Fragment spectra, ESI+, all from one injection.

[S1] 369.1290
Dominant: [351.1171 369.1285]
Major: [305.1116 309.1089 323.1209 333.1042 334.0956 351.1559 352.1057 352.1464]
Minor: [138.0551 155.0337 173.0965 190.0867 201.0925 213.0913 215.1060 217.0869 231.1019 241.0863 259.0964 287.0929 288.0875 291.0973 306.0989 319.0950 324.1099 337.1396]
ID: Ion formula C16H21N2O8+; adduct and structure open. Eluted at 1.8 min.
Assigned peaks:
  369.1285 C16H21N2O8+ (precursor)
  324.1099 C15H18NO7+ (CH3NO lost)
  309.1089 C14H17N2O6+ (C2H4O2 lost)
  306.0989 C15H16NO6+ (CH5NO2 lost)
  305.1116 C12H19NO8+•
  288.0875 C15H14NO5+ (CH7NO3 lost)
  259.0964 C15H15O4+
  241.0863 C15H13O3+
  231.1019 C14H15O3+
  217.0869 C13H13O3+
  213.0913 C14H13O2+
  201.0925 C13H13O2+
  190.0867 C11H12NO2+
  173.0965 C12H13O+
  155.0337 C7H7O4+
  138.0551 C7H8NO2+

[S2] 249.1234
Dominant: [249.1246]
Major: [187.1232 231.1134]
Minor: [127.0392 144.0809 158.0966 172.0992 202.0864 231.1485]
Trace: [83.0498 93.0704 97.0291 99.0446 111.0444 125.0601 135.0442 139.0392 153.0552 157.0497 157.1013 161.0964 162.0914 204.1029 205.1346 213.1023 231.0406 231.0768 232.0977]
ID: Likely formula C13H16N2O3 ([M+H]+, ion C13H17N2O3+). Eluted at 1.8 min.
Assigned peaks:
  249.1246 C13H17N2O3+ (precursor)
  232.0977 C13H14NO3+ (NH3 lost)
  231.1134 C13H15N2O2+ (H2O lost)
  213.1023 C13H13N2O+ (2 H2O lost)
  205.1346 C12H17N2O+ (CO2 lost)
  204.1029 C12H14NO2+ (CH3NO lost)
  202.0864 C12H12NO2+ (CH5NO lost)
  187.1232 C12H15N2+ (CH2O3 lost)
  172.0992 C11H12N2+•
  162.0914 C10H12NO+ (C3H5NO2 lost)
  161.0964 C11H13O+ (C2H4N2O2 lost)
  158.0966 C11H12N+ (C2H5NO3 lost)
  157.1013 C12H13+ (CH4N2O3 lost)
  153.0552 C8H9O3+ (C5H8N2 lost)
  144.0809 C10H10N+
  139.0392 C7H7O3+
  135.0442 C8H7O2+
  127.0392 C6H7O3+
  125.0601 C7H9O2+
  111.0444 C6H7O2+
  99.0446 C5H7O2+
  97.0291 C5H5O2+
  93.0704 C7H9+
  83.0498 C5H7O+

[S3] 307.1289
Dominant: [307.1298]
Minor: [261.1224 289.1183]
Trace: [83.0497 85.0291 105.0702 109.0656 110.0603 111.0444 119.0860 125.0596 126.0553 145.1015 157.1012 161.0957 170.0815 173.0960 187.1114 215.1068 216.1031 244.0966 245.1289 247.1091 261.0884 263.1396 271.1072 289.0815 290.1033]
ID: Ion formula C15H19N2O5+; adduct and structure open. A better scan would help confirm this. Eluted at 1.7 min.
Assigned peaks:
  307.1298 C15H19N2O5+ (precursor)
  290.1033 C15H16NO5+ (NH3 lost)
  289.1183 C15H17N2O4+ (H2O lost)
  263.1396 C14H19N2O3+ (CO2 lost)
  261.0884 C13H13N2O4+ (C2H6O lost)
  247.1091 C13H15N2O3+ (C2H4O2 lost)
  245.1289 C14H17N2O2+ (CH2O3 lost)
  216.1031 C13H14NO2+ (C2H5NO3 lost)
  215.1068 C14H15O2+ (CH4N2O3 lost)
  173.0960 C12H13O+
  170.0815 C8H12NO3+
  157.1012 C12H13+
  145.1015 C11H13+
  126.0553 C6H8NO2+
  125.0596 C7H9O2+
  119.0860 C9H11+
  111.0444 C6H7O2+
  110.0603 C6H8NO+
  109.0656 C7H9O+
  105.0702 C8H9+
  85.0291 C4H5O2+
  83.0497 C5H7O+

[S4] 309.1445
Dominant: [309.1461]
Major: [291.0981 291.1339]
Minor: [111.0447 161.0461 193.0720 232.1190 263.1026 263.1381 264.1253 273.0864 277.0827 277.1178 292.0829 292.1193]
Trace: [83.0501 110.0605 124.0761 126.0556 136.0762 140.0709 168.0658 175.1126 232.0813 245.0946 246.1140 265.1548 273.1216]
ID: Tentative composition C15H21N2O5+. Eluted at 1.8 min.

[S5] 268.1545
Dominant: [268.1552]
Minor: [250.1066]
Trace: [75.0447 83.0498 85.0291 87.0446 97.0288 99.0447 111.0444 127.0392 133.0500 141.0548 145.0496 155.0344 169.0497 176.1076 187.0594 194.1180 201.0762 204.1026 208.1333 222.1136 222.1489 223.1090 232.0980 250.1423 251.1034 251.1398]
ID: Losses from the precursor: CH2O2 to 222.1489, C2H6O to 222.1136, C2H4O2 to 208.1333. Small ions: 141.0548 C7H9O3+, 133.0500 C5H9O4+, 127.0392 C6H7O3+, 111.0444 C6H7O2+, 99.0447 C5H7O2+, 97.0288 C5H5O2+, 87.0446 C4H7O2+, 85.0291 C4H5O2+, 83.0498 C5H7O+, 75.0447 C3H7O2+. Eluted at 1.9 min.

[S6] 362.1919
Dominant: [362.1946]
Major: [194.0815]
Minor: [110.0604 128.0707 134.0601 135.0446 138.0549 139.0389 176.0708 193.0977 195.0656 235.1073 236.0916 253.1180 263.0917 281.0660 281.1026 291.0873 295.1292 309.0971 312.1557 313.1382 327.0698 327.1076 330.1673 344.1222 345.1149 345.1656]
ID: Losses from the precursor: NH3 to 345.1656, CH4O to 330.1673. Small ions: 110.0604 C6H8NO+. Eluted at 1.7 min.

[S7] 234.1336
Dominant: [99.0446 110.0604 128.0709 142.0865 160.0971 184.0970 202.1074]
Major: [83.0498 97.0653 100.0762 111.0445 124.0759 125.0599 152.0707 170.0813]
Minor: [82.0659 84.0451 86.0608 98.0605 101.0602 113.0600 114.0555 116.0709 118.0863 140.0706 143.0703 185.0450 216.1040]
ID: [M+H]+ of C10H19NO5; a weak lead is N-(4-hydroxy-2,5-dimethoxy-6-methyloxan-3-yl)acetamide, COC1OC(C)C(OC)C(O)C1NC(C)=O or something close to it. Eluted at 1.6 min.
Assigned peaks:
  202.1074 C9H16NO4+ (CH4O lost)
  184.0970 C9H14NO3+ (CH6O2 lost)
  170.0813 C8H12NO3+ (C2H8O2 lost)
  160.0971 C7H14NO3+ (C3H6O2 lost)
  152.0707 C8H10NO2+ (C2H10O3 lost)
  143.0703 C7H11O3+ (C3H9NO2 lost)
  142.0865 C7H12NO2+ (C3H8O3 lost)
  140.0706 C7H10NO2+ (C3H10O3 lost)
  128.0709 C6H10NO2+
  125.0599 C7H9O2+
  124.0759 C7H10NO+
  118.0863 C5H12NO2+
  116.0709 C5H10NO2+
  114.0555 C5H8NO2+
  113.0600 C6H9O2+
  111.0445 C6H7O2+
  110.0604 C6H8NO+
  101.0602 C5H9O2+
  100.0762 C5H10NO+
  99.0446 C5H7O2+
  98.0605 C5H8NO+
  97.0653 C6H9O+
  86.0608 C4H8NO+
  84.0451 C4H6NO+
  83.0498 C5H7O+
  82.0659 C5H8N+

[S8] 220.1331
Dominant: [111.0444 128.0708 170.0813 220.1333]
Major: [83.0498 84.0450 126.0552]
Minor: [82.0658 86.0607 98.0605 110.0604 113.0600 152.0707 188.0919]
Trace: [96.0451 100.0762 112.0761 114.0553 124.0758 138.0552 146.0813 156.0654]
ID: Likely formula C13H17NO2 ([M+H]+, ion C13H18NO2+). Eluted at 1.7 min.
Assigned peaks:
  220.1333 C13H18NO2+ (precursor)
  152.0707 C8H10NO2+ (C5H8 lost)
  128.0708 C6H10NO2+ (C7H8 lost)
  126.0552 C6H8NO2+ (C7H10 lost)
  113.0600 C6H9O2+
  111.0444 C6H7O2+
  110.0604 C6H8NO+
  98.0605 C5H8NO+
  86.0607 C4H8NO+
  84.0450 C4H6NO+
  83.0498 C5H7O+
  82.0658 C5H8N+

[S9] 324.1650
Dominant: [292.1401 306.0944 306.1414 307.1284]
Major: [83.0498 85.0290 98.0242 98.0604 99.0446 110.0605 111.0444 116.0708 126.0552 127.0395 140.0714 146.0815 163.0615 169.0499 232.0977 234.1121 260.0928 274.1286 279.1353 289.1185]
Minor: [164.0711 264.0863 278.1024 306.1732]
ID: Tentative composition C13H26NO8+. This ion alone may not settle the call. Eluted at 1.9 min.
Assigned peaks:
  292.1401 C12H22NO7+ (CH4O lost)
  274.1286 C12H20NO6+ (CH6O2 lost)
  169.0499 C8H9O4+
  164.0711 C9H10NO2+
  163.0615 C6H11O5+
  146.0815 C6H12NO3+
  140.0714 C7H10NO2+
  127.0395 C6H7O3+
  126.0552 C6H8NO2+
  116.0708 C5H10NO2+
  111.0444 C6H7O2+
  110.0605 C6H8NO+
  99.0446 C5H7O2+
  98.0604 C5H8NO+
  98.0242 C4H4NO2+
  85.0290 C4H5O2+
  83.0498 C5H7O+

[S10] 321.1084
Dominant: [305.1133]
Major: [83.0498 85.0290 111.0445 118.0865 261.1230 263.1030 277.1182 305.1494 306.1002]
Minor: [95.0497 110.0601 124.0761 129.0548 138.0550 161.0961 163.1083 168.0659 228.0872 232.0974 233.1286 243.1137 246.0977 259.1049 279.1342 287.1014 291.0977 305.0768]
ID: Tentative composition C15H17N2O6+. This ion alone may not settle the call. Eluted at 1.8 min.
Assigned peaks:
  305.0768 C14H13N2O6+ (CH4 lost)
  291.0977 C14H15N2O5+ (CH2O lost)
  277.1182 C14H17N2O4+ (CO2 lost)
  263.1030 C13H15N2O4+ (C2H2O2 lost)
  243.1137 C14H15N2O2+ (CH2O4 lost)
  233.1286 C13H17N2O2+ (C2O4 lost)
  232.0974 C13H14NO3+ (C2H3NO3 lost)
  228.0872 C10H14NO5+ (C5H3NO lost)
  168.0659 C8H10NO3+
  161.0961 C11H13O+
  138.0550 C7H8NO2+
  129.0548 C6H9O3+
  124.0761 C7H10NO+
  118.0865 C5H12NO2+
  111.0445 C6H7O2+
  110.0601 C6H8NO+
  95.0497 C6H7O+
  85.0290 C4H5O2+
  83.0498 C5H7O+

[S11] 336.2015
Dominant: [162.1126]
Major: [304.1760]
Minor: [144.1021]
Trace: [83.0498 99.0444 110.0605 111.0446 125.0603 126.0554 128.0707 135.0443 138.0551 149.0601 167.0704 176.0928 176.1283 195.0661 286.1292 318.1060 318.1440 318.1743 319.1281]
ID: Likely formula C15H29NO7 ([M+H]+, ion C15H30NO7+). Eluted at 1.8 min.
Assigned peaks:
  304.1760 C14H26NO6+ (CH4O lost)
  162.1126 C7H16NO3+
  144.1021 C7H14NO2+
  135.0443 C8H7O2+
  99.0444 C5H7O2+

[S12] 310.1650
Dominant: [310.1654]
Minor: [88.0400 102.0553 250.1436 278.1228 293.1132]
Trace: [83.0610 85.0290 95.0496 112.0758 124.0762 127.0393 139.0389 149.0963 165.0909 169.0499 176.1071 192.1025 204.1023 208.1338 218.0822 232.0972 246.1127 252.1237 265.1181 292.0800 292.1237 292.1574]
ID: Tentative composition C16H24NO5+. Eluted at 1.8 min.
Assigned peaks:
  310.1654 C16H24NO5+ (precursor)
  252.1237 C13H18NO4+ (C3H6O lost)
  246.1127 C14H16NO3+ (C2H8O2 lost)
  232.0972 C13H14NO3+ (C3H10O2 lost)
  208.1338 C12H18NO2+
  204.1023 C12H14NO2+
  192.1025 C11H14NO2+
  176.1071 C11H14NO+
  169.0499 C8H9O4+
  165.0909 C10H13O2+
  149.0963 C10H13O+
  139.0389 C7H7O3+
  127.0393 C6H7O3+
  124.0762 C7H10NO+
  112.0758 C6H10NO+
  102.0553 C4H8NO2+
  95.0496 C6H7O+
  88.0400 C3H6NO2+
  85.0290 C4H5O2+

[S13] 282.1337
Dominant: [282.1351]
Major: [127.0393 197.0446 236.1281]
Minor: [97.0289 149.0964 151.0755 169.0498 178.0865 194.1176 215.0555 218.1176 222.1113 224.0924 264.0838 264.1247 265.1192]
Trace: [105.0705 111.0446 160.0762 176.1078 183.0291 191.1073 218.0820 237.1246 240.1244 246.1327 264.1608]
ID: Likely CC(=O)CC(C)NC(Cc1ccc(O)c(O)c1)C(=O)O or a close isomer (C14H19NO5, [M+H]+). Eluted at 1.9 min.
Assigned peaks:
  282.1351 C14H20NO5+ (precursor)
  264.1247 C14H18NO4+ (H2O lost)
  240.1244 C12H18NO4+ (C2H2O lost)
  236.1281 C13H18NO3+ (CH2O2 lost)
  224.0924 C11H14NO4+ (C3H6O lost)
  218.1176 C13H16NO2+ (CH2O2 + H2O lost)
  218.0820 C12H12NO3+ (C2H8O2 lost)
  197.0446 C9H9O5+ (C5H11N lost)
  194.1176 C11H16NO2+ (C3H4O3 lost)
  191.1073 C12H15O2+ (C2H5NO3 lost)
  183.0291 C8H7O5+ (C6H13N lost)
  178.0865 C10H12NO2+
  176.1078 C11H14NO+
  169.0498 C8H9O4+
  160.0762 C10H10NO+
  151.0755 C9H11O2+
  149.0964 C10H13O+
  127.0393 C6H7O3+
  111.0446 C6H7O2+
  105.0705 C8H9+
  97.0289 C5H5O2+

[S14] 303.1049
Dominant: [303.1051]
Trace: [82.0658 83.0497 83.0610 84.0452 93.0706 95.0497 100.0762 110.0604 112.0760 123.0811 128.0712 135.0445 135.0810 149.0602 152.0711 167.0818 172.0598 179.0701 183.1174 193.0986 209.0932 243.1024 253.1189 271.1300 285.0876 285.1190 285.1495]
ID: Tentative composition C11H20NaO8+. This ion alone may not settle the call. Eluted at 1.6 min.

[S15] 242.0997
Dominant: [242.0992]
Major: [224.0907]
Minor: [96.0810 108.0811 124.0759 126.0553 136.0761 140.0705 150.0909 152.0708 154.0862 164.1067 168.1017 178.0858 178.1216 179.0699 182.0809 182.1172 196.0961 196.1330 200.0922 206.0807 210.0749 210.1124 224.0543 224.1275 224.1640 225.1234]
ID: Tentative composition C9H17NNaO5+. Eluted at 1.8 min.

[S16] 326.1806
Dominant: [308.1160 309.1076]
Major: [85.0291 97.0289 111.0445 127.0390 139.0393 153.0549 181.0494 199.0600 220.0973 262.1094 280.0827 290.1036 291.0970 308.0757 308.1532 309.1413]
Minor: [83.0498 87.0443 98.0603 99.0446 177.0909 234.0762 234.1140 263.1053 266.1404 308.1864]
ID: Tentative composition C13H28NO8+. This ion alone may not settle the call. Eluted at 1.6 min.

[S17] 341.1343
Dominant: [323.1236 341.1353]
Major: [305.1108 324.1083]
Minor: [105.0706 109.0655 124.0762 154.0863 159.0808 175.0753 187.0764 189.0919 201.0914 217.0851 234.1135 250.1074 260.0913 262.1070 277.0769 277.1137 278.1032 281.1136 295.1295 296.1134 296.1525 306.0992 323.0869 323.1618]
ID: Ion formula C15H21N2O7+; adduct and structure open. Eluted at 1.8 min.
Assigned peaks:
  341.1353 C15H21N2O7+ (precursor)
  324.1083 C15H18NO7+ (NH3 lost)
  306.0992 C15H16NO6+ (H2O + NH3 lost)
  296.1134 C14H18NO6+ (CH3NO lost)
  295.1295 C14H19N2O5+ (CH2O2 lost)
  281.1136 C13H17N2O5+ (C2H4O2 lost)
  278.1032 C14H16NO5+ (CH5NO2 lost)
  250.1074 C13H16NO4+ (C2H5NO3 lost)
  234.1135 C13H16NO3+
  201.0914 C13H13O2+
  189.0919 C12H13O2+
  187.0764 C12H11O2+
  175.0753 C11H11O2+
  159.0808 C11H11O+
  154.0863 C8H12NO2+
  124.0762 C7H10NO+
  109.0655 C7H9O+
  105.0706 C8H9+

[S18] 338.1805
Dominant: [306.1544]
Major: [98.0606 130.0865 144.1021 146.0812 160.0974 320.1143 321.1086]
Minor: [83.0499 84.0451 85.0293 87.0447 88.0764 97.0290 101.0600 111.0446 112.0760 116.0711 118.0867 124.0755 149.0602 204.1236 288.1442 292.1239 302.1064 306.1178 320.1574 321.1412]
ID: Likely formula C14H27NO8 ([M+H]+, ion C14H28NO8+). Class: Organooxygen compounds. Eluted at 1.6 min.
Assigned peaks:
  288.1442 C13H22NO6+ (CH6O2 lost)
  204.1236 C9H18NO4+
  160.0974 C7H14NO3+
  149.0602 C9H9O2+
  146.0812 C6H12NO3+
  144.1021 C7H14NO2+
  130.0865 C6H12NO2+
  124.0755 C7H10NO+
  118.0867 C5H12NO2+
  116.0711 C5H10NO2+
  112.0760 C6H10NO+
  111.0446 C6H7O2+
  101.0600 C5H9O2+
  98.0606 C5H8NO+
  97.0290 C5H5O2+
  88.0764 C4H10NO+
  87.0447 C4H7O2+
  85.0293 C4H5O2+
  84.0451 C4H6NO+
  83.0499 C5H7O+

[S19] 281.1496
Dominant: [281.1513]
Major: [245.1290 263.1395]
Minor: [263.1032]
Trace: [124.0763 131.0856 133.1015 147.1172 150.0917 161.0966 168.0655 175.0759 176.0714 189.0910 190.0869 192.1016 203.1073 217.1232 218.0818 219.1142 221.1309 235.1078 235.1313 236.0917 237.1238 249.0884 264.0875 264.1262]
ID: Ion formula C14H21N2O4+; adduct and structure open. A better scan would help confirm this. Eluted at 1.8 min.
Assigned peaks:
  281.1513 C14H21N2O4+ (precursor)
  263.1395 C14H19N2O3+ (H2O lost)
  245.1290 C14H17N2O2+ (2 H2O lost)
  237.1238 C12H17N2O3+ (C2H4O lost)
  236.0917 C12H14NO4+ (C2H7N lost)
  235.1078 C12H15N2O3+ (C2H6O lost)
  219.1142 C12H15N2O2+ (C2H6O2 lost)
  218.0818 C12H12NO3+ (C2H9NO lost)
  203.1073 C13H15O2+ (CH6N2O2 lost)
  190.0869 C11H12NO2+ (C3H9NO2 lost)
  189.0910 C12H13O2+ (C2H8N2O2 lost)
  176.0714 C10H10NO2+
  175.0759 C11H11O2+
  168.0655 C8H10NO3+
  161.0966 C11H13O+
  150.0917 C9H12NO+
  147.1172 C11H15+
  133.1015 C10H13+
  131.0856 C10H11+
  124.0763 C7H10NO+

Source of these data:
Source given for the study: environmental samples
Mass spectrometer: Q Exactive
Preparation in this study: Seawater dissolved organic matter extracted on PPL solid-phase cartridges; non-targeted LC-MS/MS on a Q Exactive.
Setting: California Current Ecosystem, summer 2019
Extract: PPL solid-phase extraction
Material: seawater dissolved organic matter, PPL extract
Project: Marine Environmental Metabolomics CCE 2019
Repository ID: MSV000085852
